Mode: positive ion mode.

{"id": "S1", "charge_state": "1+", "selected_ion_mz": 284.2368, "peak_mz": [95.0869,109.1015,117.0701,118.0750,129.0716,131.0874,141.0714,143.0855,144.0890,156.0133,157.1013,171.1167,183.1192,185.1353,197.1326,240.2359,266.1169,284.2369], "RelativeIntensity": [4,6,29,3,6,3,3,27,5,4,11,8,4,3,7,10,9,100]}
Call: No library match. Formula candidates: C20H30N+, score 0.64. Under C20H30N+: main product ions: 197.1326 C15H17+, 171.1167 C13H15+, 157.1013 C12H13+, 143.0855 C11H11+, 117.0701 C9H9+, 109.1015 C8H13+. RT 4.5 min.

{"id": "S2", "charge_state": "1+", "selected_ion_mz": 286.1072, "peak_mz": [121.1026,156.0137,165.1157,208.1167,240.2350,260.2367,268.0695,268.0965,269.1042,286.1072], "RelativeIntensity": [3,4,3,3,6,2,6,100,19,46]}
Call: Likely Coumarin 343, O=C(O)c1cc2cc3c4c(c2oc1=O)CCCN4CCC3 (C16H15NO4, [M+H]+). Likely class: Coumarins and derivatives. Confidence 0.75. RT 4.3 min.
Candidates for C16H15NO4 [M+H]+, with the chance of each: 0.75 Coumarin 343, O=C(O)c1cc2cc3c4c(c2oc1=O)CCCN4CCC3 | 0.25 none of these
Assigned peaks: m/z 286.1072 precursor | m/z 268.0965 C16H14NO3+ (loss of H2O)

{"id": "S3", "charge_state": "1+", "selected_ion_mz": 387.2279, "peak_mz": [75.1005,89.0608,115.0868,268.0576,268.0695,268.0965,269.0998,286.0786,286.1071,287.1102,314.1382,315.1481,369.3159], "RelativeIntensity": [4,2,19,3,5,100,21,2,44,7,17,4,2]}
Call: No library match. Formula candidates: C22H31N2O4+, score 0.15. By mass alone: 115.0868 C5H11N2O+. RT 4.8 min.

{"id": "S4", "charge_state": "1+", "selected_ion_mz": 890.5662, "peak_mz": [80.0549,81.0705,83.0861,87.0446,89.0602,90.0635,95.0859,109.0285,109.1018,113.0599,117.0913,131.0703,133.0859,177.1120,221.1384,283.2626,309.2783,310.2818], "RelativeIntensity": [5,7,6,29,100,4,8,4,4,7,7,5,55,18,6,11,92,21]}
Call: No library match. No confident formula. By mass alone: 133.0859 C6H13O3+, 117.0913 C6H13O2+, 113.0599 C6H9O2+, 95.0859 C7H11+, 89.0602 C4H9O2+, 87.0446 C4H7O2+, 83.0861 C6H11+, 81.0705 C6H9+. RT 5.6 min.

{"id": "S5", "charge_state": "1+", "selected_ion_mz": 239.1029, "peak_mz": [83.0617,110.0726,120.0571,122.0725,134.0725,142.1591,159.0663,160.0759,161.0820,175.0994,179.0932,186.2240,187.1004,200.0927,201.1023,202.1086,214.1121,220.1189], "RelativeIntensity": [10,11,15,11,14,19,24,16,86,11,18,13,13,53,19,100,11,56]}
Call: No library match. No confident formula. By mass alone: 161.0820 C8H9N4+. RT 7.1 min.

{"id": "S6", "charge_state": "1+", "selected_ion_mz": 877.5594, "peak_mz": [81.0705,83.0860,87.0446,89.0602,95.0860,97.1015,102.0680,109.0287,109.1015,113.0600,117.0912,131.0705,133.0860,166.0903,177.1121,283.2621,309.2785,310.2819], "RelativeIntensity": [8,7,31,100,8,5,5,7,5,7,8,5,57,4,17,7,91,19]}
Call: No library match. No confident formula. By mass alone: 133.0860 C6H13O3+, 117.0912 C6H13O2+, 113.0600 C6H9O2+, 109.1015 C8H13+, 109.0287 C6H5O2+, 97.1015 C7H13+, 95.0860 C7H11+, 89.0602 C4H9O2+, 87.0446 C4H7O2+, 83.0860 C6H11+, 81.0705 C6H9+. RT 5.5 min.

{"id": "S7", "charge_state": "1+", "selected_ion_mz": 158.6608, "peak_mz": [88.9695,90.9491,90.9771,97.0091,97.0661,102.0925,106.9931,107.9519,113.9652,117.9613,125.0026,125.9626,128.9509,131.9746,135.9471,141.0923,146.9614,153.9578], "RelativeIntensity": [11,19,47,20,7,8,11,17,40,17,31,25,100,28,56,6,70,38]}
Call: Likely inorganic or metal-containing ion. Confidence 0.65. RT 4.8 min.

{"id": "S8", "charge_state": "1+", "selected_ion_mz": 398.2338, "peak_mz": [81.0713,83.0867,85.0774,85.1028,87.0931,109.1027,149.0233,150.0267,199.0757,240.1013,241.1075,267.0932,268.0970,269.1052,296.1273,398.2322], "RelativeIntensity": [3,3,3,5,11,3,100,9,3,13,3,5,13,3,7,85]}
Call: Tentatively Diethylamino hydroxybenzoyl hexyl benzoate, CCCCCCOC(=O)c1ccccc1C(=O)c1ccc(N(CC)CC)cc1O or a related isomer (C24H31NO4, [M+H]+). Confidence 0.61. RT 5.7 min.
Candidates for C24H31NO4 [M+H]+, with the chance of each: 0.26 Diethylamino hydroxybenzoyl hexyl benzoate, CCCCCCOC(=O)c1ccccc1C(=O)c1ccc(N(CC)CC)cc1O | 0.74 none of these
Assigned peaks: m/z 398.2322 precursor | m/z 268.0970 C16H14NO3+ (loss of C8H18O) | m/z 149.0233 C8H5O3+

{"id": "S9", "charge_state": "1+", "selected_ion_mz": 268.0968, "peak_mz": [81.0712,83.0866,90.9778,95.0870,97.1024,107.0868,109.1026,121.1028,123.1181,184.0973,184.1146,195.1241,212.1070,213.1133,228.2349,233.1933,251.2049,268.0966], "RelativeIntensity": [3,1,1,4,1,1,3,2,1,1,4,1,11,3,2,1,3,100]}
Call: Tentative composition C16H14NO3+. This scan alone may not settle the call. RT 5.1 min.

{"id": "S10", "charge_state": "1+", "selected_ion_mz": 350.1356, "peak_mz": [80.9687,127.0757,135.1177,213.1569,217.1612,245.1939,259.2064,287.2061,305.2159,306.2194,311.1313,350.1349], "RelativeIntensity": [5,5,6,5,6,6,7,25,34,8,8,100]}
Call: The ion is C19H21NNaO4+. This ion alone may not settle the call. RT 5.1 min.

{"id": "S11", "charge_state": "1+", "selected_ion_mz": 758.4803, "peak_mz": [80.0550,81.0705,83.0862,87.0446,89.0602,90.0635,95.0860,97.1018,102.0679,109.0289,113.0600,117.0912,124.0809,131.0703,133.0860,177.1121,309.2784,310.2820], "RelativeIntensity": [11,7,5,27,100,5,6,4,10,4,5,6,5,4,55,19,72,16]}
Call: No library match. Formula candidates: C36H73NO13P+, score 0.47; C41H69NNaO10+, score 0.21. By mass alone: 133.0860 C6H13O3+, 117.0912 C6H13O2+, 95.0860 C7H11+, 89.0602 C4H9O2+, 87.0446 C4H7O2+, 81.0705 C6H9+. RT 5.4 min.

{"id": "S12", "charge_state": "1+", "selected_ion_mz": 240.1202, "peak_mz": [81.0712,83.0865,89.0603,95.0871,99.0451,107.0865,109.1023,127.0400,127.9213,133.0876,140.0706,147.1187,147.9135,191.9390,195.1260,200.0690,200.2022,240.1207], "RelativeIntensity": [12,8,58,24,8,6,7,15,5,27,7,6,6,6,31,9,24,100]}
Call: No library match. No confident formula. By mass alone: 89.0603 C4H9O2+. RT 4.4 min.

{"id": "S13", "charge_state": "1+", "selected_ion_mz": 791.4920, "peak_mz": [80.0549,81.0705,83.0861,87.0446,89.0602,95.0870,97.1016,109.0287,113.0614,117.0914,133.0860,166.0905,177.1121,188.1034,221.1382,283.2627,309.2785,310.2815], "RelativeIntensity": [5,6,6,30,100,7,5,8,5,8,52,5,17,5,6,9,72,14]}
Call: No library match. No confident formula. By mass alone: 133.0860 C6H13O3+, 117.0914 C6H13O2+, 109.0287 C6H5O2+, 97.1016 C7H13+, 89.0602 C4H9O2+, 87.0446 C4H7O2+, 83.0861 C6H11+, 81.0705 C6H9+. RT 5.4 min.

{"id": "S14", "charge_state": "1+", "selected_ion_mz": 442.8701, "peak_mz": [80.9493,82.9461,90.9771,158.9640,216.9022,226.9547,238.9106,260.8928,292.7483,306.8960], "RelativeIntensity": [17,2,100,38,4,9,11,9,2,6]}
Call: Likely inorganic or metal-containing ion. Confidence 0.80. RT 7.8 min.

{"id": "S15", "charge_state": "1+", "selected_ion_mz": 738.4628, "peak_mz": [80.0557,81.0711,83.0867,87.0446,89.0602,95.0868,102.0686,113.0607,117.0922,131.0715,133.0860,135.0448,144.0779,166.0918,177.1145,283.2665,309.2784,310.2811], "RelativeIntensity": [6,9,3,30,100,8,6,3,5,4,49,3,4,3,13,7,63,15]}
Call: Tentative composition C36H68NO14+. Confidence 0.59. RT 5.2 min.
Assigned peaks: m/z 309.2784 C20H37O2+ | m/z 177.1145 C11H15NO+• | m/z 133.0860 C6H13O3+ | m/z 117.0922 C6H13O2+ | m/z 89.0602 C4H9O2+ | m/z 87.0446 C4H7O2+

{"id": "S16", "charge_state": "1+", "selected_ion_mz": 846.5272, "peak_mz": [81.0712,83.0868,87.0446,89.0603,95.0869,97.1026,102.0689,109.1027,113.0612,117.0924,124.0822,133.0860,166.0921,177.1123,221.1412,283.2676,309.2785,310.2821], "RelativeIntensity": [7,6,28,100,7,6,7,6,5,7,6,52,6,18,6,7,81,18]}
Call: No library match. No confident formula. By mass alone: 133.0860 C6H13O3+, 89.0603 C4H9O2+, 87.0446 C4H7O2+. RT 5.2 min.

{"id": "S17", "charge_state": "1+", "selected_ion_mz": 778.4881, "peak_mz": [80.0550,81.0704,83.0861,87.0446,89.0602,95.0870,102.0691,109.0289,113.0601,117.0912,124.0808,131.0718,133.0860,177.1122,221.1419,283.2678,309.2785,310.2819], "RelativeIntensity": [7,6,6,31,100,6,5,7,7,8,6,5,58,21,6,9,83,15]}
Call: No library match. No confident formula. By mass alone: 133.0860 C6H13O3+, 117.0912 C6H13O2+, 113.0601 C6H9O2+, 109.0289 C6H5O2+, 89.0602 C4H9O2+, 87.0446 C4H7O2+, 83.0861 C6H11+, 81.0704 C6H9+. RT 5.5 min.

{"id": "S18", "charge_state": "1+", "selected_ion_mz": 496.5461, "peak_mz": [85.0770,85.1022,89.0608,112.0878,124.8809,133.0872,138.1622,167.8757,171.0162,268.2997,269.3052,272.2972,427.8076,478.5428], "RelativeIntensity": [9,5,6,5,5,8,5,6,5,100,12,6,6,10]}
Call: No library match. Formula candidates: C33H70NO+, score 0.12. RT 6.2 min.

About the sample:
Listed for the study as a whole: Homo sapiens, environmental samples
Acquired on: Orbitrap (Q-Exactive)
Study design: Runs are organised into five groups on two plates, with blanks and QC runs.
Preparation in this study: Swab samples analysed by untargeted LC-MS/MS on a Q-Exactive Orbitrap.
